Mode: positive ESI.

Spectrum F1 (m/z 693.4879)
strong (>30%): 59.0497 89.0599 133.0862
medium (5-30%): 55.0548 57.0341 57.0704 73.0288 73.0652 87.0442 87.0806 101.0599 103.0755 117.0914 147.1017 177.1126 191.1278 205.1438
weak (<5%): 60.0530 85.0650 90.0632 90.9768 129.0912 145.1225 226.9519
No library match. Formula: undetermined. Small ions: 147.1017 C7H15O3+, 133.0862 C6H13O3+, 117.0914 C6H13O2+, 103.0755 C5H11O2+, 101.0599 C5H9O2+, 89.0599 C4H9O2+, 87.0806 C5H11O+, 87.0442 C4H7O2+, 73.0652 C4H9O+, 73.0288 C3H5O2+, 59.0497 C3H7O+, 57.0704 C4H9+, 57.0341 C3H5O+, 55.0548 C4H7+. Observed at 8.1 min.

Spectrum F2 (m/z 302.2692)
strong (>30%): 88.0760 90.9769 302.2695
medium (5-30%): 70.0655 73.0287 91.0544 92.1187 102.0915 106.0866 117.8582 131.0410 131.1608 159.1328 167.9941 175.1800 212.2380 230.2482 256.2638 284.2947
Best ion formula, uncertain: C17H36NO3+. Observed at 8.2 min.
Annotated peaks: 70.0655: C4H8N+; 73.0287: C3H5O2+; 88.0760: C4H10NO+; 91.0544: C7H7+; 102.0915: C5H12NO+; 106.0866: C4H12NO2+; 212.2380: C14H30N+ (loss of C3H6O3); 230.2482: C14H32NO+ (loss of C3H4O2); 256.2638: C16H34NO+ (loss of CH2O2); 302.2695: C17H36NO3+ (precursor)

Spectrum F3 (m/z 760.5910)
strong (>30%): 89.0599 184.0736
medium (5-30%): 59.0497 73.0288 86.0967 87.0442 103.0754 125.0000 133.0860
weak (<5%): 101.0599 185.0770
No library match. Formula: undetermined. Small ions: 133.0860 C6H13O3+, 103.0754 C5H11O2+, 89.0599 C4H9O2+, 87.0442 C4H7O2+, 86.0967 C5H12N+, 73.0288 C3H5O2+, 59.0497 C3H7O+. Observed at 8.3 min.

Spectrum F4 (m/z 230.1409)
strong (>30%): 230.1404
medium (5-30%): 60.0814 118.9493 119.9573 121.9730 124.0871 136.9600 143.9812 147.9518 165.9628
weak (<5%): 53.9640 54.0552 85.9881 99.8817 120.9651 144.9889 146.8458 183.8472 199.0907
Best ion formula, uncertain: C12H16N5+. The call may need more than this one scan. Observed at 8.3 min.

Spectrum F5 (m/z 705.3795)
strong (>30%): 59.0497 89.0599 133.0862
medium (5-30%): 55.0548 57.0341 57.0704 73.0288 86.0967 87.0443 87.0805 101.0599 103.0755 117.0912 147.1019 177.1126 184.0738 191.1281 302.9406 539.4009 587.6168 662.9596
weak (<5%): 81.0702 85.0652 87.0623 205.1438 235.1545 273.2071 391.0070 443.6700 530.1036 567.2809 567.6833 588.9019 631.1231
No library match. Formula: undetermined. Small ions: 147.1019 C7H15O3+, 133.0862 C6H13O3+, 117.0912 C6H13O2+, 103.0755 C5H11O2+, 101.0599 C5H9O2+, 89.0599 C4H9O2+, 87.0805 C5H11O+, 87.0443 C4H7O2+, 86.0967 C5H12N+, 73.0288 C3H5O2+, 59.0497 C3H7O+, 57.0704 C4H9+, 57.0341 C3H5O+, 55.0548 C4H7+. Observed at 7.2 min.

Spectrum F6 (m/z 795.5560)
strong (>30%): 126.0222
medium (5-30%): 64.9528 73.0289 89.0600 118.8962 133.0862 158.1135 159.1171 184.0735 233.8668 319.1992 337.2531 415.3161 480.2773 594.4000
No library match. Formula: undetermined. Small ions: 159.1171 C12H15+, 133.0862 C6H13O3+, 89.0600 C4H9O2+, 73.0289 C3H5O2+. Observed at 5.5 min.

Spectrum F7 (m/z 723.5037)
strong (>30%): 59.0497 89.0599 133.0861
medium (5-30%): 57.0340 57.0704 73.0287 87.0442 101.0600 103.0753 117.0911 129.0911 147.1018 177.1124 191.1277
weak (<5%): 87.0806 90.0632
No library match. Formula candidates: C41H71O10+ 0.31. Small ions: 147.1018 C7H15O3+, 133.0861 C6H13O3+, 129.0911 C7H13O2+, 117.0911 C6H13O2+, 103.0753 C5H11O2+, 101.0600 C5H9O2+, 89.0599 C4H9O2+, 87.0442 C4H7O2+, 73.0287 C3H5O2+, 59.0497 C3H7O+, 57.0704 C4H9+, 57.0340 C3H5O+. Observed at 6.3 min.

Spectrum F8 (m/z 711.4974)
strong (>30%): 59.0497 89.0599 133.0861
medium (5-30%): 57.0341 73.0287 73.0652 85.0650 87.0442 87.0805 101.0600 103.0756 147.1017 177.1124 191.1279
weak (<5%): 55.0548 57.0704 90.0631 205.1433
Best ion formula, uncertain: C38H73NaO8P+. Another ion of the same compound would help confirm this. Observed at 6.5 min.
Annotated peaks: 55.0548: C4H7+; 57.0341: C3H5O+; 57.0704: C4H9+; 59.0497: C3H7O+; 73.0287: C3H5O2+; 73.0652: C4H9O+; 85.0650: C5H9O+; 87.0442: C4H7O2+; 87.0805: C5H11O+; 101.0600: C5H9O2+; 103.0756: C5H11O2+; 147.1017: C7H15O3+; 191.1279: C9H19O4+; 205.1433: C10H21O4+

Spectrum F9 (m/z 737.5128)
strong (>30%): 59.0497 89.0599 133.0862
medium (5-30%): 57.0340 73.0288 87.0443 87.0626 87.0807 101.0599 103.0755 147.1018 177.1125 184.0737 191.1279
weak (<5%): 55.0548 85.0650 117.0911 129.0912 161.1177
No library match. Formula: undetermined. Small ions: 147.1018 C7H15O3+, 133.0862 C6H13O3+, 103.0755 C5H11O2+, 101.0599 C5H9O2+, 89.0599 C4H9O2+, 87.0807 C5H11O+, 87.0443 C4H7O2+, 73.0288 C3H5O2+, 59.0497 C3H7O+, 57.0340 C3H5O+. Observed at 6.5 min.

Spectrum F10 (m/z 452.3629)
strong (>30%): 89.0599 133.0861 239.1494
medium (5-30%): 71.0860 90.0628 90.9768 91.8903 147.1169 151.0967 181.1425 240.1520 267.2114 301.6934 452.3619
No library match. Formula: undetermined. Small ions: 151.0967 C6H15O4+, 147.1169 C11H15+, 133.0861 C6H13O3+, 89.0599 C4H9O2+, 71.0860 C5H11+. Observed at 7.2 min.

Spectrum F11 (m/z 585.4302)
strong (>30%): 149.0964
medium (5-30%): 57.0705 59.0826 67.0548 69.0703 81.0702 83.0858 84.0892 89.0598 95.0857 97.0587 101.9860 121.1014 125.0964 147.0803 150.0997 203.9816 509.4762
Tentatively Antheraxanthin, CC(C=CC=C(C)C=CC1=C(C)CC(O)CC1(C)C)=CC=CC=C(C)C=CC=C(C)C=CC12OC1(C)CC(O)CC2(C)C or a related isomer (C40H56O3, [M+H]+). A better scan would help confirm this. Observed at 7.6 min.
Annotated peaks: 57.0705: C4H9+; 67.0548: C5H7+; 69.0703: C5H9+; 81.0702: C6H9+; 83.0858: C6H11+; 95.0857: C7H11+; 121.1014: C9H13+; 125.0964: C8H13O+; 147.0803: C10H11O+; 149.0964: C10H13O+
Chance of each structure for C40H56O3 [M+H]+: 28% Antheraxanthin, CC(C=CC=C(C)C=CC1=C(C)CC(O)CC1(C)C)=CC=CC=C(C)C=CC=C(C)C=CC12OC1(C)CC(O)CC2(C)C; 8% Flavoxanthin, CC(C=CC=C(C)C=CC1C(C)=CC(O)CC1(C)C)=CC=CC=C(C)C=CC=C(C)C1C=C2C(C)(C)CC(O)CC2(C)O1; 4% CC(C=CC=C(C)C=CC1C(C)=CC(O)CC1(C)C)=CC=CC=C(C)C=CC=C(C)C=CC1(O)C(C)=CC(O)CC1(C)C; 60% something else

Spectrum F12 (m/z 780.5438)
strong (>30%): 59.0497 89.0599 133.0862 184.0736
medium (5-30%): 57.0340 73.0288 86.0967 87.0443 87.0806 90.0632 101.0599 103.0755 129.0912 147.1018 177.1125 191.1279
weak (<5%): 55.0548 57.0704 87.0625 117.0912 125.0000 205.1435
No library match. Formula: undetermined. Small ions: 147.1018 C7H15O3+, 133.0862 C6H13O3+, 129.0912 C7H13O2+, 103.0755 C5H11O2+, 101.0599 C5H9O2+, 89.0599 C4H9O2+, 87.0806 C5H11O+, 87.0443 C4H7O2+, 86.0967 C5H12N+, 73.0288 C3H5O2+, 59.0497 C3H7O+, 57.0340 C3H5O+. Observed at 6.9 min.

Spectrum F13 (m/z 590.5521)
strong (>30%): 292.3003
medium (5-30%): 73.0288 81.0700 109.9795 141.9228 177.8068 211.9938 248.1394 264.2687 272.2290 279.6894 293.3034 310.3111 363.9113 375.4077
Best ion formula, uncertain: C38H72NO3+. Observed at 8.1 min.
Annotated peaks: 73.0288: C3H5O2+; 81.0700: C6H9+; 264.2687: C18H34N+; 292.3003: C20H38N+; 310.3111: C20H40NO+

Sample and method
Instrument: Q Exactive
Run type: blank
Method: C18 positive mode DDA Q Exactive
Title: Maternal Infant Mouse Antibiotics
